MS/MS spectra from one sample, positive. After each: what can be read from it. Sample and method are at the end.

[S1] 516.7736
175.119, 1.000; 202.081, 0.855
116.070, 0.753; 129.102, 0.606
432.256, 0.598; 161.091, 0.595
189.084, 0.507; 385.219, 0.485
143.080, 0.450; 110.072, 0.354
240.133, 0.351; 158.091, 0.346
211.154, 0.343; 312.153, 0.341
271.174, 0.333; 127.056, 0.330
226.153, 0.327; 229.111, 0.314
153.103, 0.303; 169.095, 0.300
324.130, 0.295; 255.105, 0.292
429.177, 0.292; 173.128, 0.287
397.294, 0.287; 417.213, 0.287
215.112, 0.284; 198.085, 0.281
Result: Fragments with one fitting formula: 161.091 C6H13N2O3+, 116.070 C5H10NO2+. No confident formula. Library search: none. Retention 187 s.

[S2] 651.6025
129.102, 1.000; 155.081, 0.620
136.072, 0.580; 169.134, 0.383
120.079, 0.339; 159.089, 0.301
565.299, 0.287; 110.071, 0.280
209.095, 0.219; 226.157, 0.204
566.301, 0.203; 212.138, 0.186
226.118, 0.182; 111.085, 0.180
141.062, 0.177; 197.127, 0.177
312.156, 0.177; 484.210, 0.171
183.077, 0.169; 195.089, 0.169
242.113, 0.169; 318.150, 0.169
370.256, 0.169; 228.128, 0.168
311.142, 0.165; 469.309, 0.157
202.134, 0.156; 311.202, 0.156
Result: Ranked ion formulas (unconfirmed): C40H79N2O4+, score 0.38. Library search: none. Retention 260 s.

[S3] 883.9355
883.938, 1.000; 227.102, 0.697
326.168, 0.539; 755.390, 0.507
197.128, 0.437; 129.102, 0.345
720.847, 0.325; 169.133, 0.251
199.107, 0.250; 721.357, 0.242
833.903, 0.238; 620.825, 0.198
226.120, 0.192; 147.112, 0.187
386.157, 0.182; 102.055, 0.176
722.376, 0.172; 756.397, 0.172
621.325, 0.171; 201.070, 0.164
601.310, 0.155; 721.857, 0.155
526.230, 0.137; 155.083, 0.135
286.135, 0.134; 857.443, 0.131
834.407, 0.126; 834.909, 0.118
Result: Fragments with one fitting formula: 102.055 C4H8NO2+. No confident formula. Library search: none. Retention 226 s.

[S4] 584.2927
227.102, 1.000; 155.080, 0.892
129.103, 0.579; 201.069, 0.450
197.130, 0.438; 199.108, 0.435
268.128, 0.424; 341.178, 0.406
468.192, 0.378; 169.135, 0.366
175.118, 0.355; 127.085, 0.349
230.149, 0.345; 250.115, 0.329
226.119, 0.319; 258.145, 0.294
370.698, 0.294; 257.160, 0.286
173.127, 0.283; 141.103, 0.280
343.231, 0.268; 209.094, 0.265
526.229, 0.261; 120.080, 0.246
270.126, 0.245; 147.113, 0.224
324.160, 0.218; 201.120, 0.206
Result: Fragments with one fitting formula: 169.135 C9H17N2O+. No confident formula. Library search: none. Retention 211 s.

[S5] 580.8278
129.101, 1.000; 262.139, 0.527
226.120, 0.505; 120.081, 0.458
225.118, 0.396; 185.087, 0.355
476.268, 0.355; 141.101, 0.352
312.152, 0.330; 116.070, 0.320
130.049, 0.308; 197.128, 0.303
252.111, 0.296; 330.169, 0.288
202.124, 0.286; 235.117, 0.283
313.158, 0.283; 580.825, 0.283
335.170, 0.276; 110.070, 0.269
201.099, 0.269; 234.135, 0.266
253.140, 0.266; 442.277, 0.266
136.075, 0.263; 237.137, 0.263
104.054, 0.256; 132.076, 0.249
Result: Fragments with one fitting formula: 116.070 C5H10NO2+. No confident formula. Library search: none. Retention 229 s.

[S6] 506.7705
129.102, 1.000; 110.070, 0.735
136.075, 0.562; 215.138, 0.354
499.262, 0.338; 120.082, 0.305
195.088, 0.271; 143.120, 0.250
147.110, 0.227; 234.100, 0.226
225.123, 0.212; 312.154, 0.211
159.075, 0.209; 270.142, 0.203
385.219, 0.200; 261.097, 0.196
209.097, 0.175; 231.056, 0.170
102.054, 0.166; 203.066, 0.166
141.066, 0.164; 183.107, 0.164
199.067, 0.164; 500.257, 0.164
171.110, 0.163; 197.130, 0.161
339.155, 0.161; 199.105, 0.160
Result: Fragments with one fitting formula: 102.054 C4H8NO2+. No confident formula. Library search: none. Retention 200 s.

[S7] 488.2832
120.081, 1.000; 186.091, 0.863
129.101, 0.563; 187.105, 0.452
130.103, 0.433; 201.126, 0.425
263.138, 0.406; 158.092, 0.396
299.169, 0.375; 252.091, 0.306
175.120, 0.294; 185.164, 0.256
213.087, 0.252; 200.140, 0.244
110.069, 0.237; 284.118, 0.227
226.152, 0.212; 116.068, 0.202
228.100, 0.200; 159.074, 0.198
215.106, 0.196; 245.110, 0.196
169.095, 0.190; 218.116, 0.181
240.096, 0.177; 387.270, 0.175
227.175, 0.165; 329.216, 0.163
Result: No confident formula. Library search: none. Retention 259 s.

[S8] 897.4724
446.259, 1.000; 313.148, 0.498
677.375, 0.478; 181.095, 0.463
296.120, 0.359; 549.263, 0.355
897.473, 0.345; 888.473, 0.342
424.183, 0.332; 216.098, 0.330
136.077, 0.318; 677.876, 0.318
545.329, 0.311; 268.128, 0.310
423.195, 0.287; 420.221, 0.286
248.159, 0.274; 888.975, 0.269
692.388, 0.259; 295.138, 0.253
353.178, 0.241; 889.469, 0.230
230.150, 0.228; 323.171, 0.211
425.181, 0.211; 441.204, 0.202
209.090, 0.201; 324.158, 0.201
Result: Fragments with one fitting formula: 136.077 C8H10NO+. Possible markers: 136.077 (tyrosine immonium). No confident formula. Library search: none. Retention 237 s.

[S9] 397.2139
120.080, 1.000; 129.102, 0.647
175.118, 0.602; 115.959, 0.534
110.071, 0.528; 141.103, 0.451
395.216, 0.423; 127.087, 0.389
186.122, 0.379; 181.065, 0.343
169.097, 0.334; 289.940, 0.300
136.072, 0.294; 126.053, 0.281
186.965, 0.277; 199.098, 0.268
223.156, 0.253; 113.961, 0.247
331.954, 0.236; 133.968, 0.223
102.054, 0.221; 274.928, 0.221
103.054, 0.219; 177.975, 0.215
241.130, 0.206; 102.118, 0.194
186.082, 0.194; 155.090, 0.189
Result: Fragments with one fitting formula: 103.054 C8H7+, 102.054 C4H8NO2+. No confident formula. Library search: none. Retention 169 s.

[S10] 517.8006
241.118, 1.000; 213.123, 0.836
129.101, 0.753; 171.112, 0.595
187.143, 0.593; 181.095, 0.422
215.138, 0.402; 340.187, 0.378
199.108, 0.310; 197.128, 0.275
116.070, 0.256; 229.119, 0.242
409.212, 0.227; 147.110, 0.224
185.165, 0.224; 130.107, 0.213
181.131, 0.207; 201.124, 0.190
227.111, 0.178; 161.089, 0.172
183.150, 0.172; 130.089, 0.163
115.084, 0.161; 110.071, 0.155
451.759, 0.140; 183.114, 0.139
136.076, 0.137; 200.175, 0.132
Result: Fragments with one fitting formula: 116.070 C5H10NO2+. No confident formula. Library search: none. Retention 261 s.

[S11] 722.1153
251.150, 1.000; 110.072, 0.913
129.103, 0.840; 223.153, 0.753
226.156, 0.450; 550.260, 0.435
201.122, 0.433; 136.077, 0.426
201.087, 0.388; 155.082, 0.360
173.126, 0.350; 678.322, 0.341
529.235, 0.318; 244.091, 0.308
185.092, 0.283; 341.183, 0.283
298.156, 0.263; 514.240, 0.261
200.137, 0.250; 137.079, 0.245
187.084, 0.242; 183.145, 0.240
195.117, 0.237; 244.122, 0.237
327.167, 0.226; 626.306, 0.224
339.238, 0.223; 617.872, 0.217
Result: Fragments with one fitting formula: 136.077 C8H10NO+. Possible markers: 136.077 (tyrosine immonium). No confident formula. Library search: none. Retention 266 s.

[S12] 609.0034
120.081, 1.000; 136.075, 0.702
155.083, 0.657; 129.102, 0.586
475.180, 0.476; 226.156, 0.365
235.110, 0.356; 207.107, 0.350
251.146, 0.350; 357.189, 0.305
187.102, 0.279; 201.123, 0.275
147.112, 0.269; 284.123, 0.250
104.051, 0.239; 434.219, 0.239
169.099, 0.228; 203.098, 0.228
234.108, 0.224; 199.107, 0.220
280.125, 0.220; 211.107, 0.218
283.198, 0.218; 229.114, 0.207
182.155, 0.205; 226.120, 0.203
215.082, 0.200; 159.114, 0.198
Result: Fragments with one fitting formula: 147.112 C6H15N2O2+. No confident formula. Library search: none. Retention 261 s.

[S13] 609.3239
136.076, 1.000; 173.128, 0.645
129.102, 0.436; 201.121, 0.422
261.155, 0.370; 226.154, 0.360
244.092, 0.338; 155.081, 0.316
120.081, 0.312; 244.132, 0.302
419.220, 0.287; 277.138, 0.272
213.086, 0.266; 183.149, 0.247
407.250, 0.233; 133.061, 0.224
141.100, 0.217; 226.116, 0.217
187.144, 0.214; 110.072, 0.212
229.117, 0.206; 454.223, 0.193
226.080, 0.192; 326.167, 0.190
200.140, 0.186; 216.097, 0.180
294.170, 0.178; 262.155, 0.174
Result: No confident formula. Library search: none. Retention 253 s.

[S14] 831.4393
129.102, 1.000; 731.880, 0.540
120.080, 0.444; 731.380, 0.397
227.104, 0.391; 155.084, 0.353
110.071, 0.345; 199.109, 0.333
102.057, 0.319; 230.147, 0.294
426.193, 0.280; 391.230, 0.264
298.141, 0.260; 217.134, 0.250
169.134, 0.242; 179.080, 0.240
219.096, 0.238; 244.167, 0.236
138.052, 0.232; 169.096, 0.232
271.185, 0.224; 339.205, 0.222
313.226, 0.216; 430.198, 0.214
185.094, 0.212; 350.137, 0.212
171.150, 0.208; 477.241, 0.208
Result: Fragments with one fitting formula: 171.150 C9H19N2O+. No confident formula. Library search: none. Retention 280 s.

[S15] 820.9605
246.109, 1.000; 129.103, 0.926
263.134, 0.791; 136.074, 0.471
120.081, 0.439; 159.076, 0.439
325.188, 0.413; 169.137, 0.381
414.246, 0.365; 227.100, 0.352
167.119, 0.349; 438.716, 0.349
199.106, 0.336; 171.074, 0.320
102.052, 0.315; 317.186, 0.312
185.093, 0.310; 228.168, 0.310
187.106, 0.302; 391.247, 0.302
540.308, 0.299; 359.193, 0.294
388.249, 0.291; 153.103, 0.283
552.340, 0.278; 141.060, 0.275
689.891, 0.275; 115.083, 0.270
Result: No confident formula. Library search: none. Retention 247 s.

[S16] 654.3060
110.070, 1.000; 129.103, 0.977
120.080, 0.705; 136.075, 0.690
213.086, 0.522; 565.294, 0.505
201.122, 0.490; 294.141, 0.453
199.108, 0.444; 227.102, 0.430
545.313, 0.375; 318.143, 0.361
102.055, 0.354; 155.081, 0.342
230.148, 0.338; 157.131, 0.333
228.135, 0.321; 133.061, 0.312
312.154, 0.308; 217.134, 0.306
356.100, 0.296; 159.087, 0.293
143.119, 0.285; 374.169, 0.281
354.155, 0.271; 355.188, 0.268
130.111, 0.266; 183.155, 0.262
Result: Fragments with one fitting formula: 143.119 C7H15N2O+, 102.055 C4H8NO2+. No confident formula. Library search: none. Retention 259 s.

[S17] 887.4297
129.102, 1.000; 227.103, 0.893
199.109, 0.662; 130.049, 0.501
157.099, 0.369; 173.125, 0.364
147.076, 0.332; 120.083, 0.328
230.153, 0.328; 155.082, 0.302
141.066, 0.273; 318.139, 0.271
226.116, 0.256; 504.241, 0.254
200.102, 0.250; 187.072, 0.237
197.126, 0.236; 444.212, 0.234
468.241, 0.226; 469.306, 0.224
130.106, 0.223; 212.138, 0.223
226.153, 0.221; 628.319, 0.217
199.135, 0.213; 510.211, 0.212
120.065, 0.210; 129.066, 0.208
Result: Fragments with one fitting formula: 147.076 C5H11N2O3+. No confident formula. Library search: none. Retention 279 s.

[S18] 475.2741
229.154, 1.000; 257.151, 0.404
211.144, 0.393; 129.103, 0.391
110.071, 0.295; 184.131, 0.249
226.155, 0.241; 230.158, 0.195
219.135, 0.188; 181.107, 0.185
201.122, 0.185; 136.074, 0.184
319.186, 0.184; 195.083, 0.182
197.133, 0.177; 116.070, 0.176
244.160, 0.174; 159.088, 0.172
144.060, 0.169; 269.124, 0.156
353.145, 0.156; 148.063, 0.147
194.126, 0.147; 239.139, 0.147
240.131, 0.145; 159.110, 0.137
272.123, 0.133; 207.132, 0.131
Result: Ion formula probably C21H39N4O8+. This spectrum alone may not be enough to confirm it. Retention 185 s.
Peak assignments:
319.186: C14H27N2O6+
272.123: C11H18N3O5+
239.139: C12H19N2O3+
229.154: C11H21N2O3+
226.155: C11H20N3O2+
219.135: C9H19N2O4+
211.144: C11H19N2O2+
201.122: C9H17N2O3+
197.133: C15H17+
159.088: C5H11N4O2+
116.070: C5H10NO2+
110.071: C5H8N3+

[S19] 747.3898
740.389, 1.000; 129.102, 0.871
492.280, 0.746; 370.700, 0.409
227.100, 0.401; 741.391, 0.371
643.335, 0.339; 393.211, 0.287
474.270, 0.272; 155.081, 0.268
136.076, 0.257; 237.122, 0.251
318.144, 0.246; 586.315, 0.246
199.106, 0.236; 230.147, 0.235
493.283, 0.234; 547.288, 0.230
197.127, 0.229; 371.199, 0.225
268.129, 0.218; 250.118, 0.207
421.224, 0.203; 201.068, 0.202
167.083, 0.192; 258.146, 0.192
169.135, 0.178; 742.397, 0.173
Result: Fragments with one fitting formula: 169.135 C9H17N2O+, 136.076 C8H10NO+. Possible markers: 136.076 (tyrosine immonium). No confident formula. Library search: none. Retention 237 s.

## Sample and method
Organism or sample type: Homo sapiens
Instrument: maXis
Method: aqueous extract, maXis
Material: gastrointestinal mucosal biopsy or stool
Data set: Human dataset
MassIVE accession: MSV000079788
